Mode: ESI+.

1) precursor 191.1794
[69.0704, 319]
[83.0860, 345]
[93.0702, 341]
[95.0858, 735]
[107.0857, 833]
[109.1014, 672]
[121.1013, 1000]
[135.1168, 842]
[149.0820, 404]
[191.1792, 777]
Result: Fragments with one fitting formula: 109.1014 C8H13+, 107.0857 C8H11+, 95.0858 C7H11+, 93.0702 C7H9+, 83.0860 C6H11+, 69.0704 C5H9+. RT 10.3 min.

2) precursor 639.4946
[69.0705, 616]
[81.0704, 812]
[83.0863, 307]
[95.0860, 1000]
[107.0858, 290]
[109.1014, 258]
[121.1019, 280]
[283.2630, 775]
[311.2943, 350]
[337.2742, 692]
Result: Fragments with one fitting formula: 109.1014 C8H13+, 107.0858 C8H11+, 95.0860 C7H11+, 83.0863 C6H11+, 81.0704 C6H9+, 69.0705 C5H9+. RT 10.0 min.

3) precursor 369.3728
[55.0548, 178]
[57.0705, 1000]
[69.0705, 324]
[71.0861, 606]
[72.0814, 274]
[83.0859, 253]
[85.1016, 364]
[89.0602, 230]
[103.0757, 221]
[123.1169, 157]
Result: Fragments with one fitting formula: 103.0757 C5H11O2+, 89.0602 C4H9O2+, 85.1016 C6H13+, 83.0859 C6H11+, 72.0814 C4H10N+, 71.0861 C5H11+, 69.0705 C5H9+, 57.0705 C4H9+, 55.0548 C4H7+. Commonly read as 89.0602 (polyethylene glycol unit), though other structures fit. RT 10.4 min.

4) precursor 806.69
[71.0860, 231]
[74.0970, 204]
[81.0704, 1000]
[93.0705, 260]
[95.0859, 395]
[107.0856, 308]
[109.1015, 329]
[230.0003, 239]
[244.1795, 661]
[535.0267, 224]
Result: Ion formula probably C55H90NaO2+. What was isolated is the M+1 isotope of that ion. Confidence 0.60. RT 10.3 min.

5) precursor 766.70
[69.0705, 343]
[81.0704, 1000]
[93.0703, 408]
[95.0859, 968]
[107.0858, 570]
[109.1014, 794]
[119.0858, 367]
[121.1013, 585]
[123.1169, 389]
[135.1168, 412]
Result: Fragments with one fitting formula: 119.0858 C9H11+, 109.1014 C8H13+, 107.0858 C8H11+, 95.0859 C7H11+, 93.0703 C7H9+, 81.0704 C6H9+, 69.0705 C5H9+. RT 9.1 min.

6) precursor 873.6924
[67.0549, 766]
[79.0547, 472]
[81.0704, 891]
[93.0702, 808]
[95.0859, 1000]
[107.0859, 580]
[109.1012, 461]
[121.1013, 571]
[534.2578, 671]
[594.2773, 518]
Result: Fragments with one fitting formula: 109.1012 C8H13+, 107.0859 C8H11+, 95.0859 C7H11+, 93.0702 C7H9+, 81.0704 C6H9+, 79.0547 C6H7+, 67.0549 C5H7+. RT 10.3 min.

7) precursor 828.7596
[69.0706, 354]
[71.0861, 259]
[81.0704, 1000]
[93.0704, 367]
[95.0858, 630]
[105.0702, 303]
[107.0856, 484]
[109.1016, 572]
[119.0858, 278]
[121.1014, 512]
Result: Fragments with one fitting formula: 119.0858 C9H11+, 109.1016 C8H13+, 107.0856 C8H11+, 105.0702 C8H9+, 95.0858 C7H11+, 93.0704 C7H9+, 81.0704 C6H9+, 71.0861 C5H11+, 69.0706 C5H9+. RT 9.1 min.

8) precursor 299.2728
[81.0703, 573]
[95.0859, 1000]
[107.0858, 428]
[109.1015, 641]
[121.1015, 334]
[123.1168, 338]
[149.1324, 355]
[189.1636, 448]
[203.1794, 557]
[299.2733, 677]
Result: Fragments with one fitting formula: 109.1015 C8H13+, 107.0858 C8H11+, 95.0859 C7H11+, 81.0703 C6H9+. RT 9.6 min.

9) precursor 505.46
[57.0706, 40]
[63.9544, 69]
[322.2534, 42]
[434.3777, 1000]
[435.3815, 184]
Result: Unknown. RT 10.7 min.

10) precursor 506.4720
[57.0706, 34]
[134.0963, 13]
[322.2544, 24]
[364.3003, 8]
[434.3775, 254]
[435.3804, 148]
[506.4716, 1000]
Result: Fragments with one fitting formula: 134.0963 C9H12N+, 57.0706 C4H9+. RT 10.7 min.

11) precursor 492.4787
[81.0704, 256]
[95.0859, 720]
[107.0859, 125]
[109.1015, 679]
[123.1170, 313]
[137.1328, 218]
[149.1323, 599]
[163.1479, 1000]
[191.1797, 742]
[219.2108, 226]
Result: Fragments with one fitting formula: 163.1479 C12H19+, 137.1328 C10H17+, 109.1015 C8H13+, 107.0859 C8H11+, 95.0859 C7H11+, 81.0704 C6H9+. RT 9.1 min.

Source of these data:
Organism or sample type: Euphorbiaceae
Mass spectrometer: Q-Exactive Plus
Preparation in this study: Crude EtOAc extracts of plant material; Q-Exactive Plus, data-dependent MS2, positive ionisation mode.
Extract: ethyl acetate
Method: Q-Exactive Plus, ddMS2, positive mode
Setting: New Caledonia
Material: plant crude extract
Project: New Caledonian Euphorbiaceae part1
Repository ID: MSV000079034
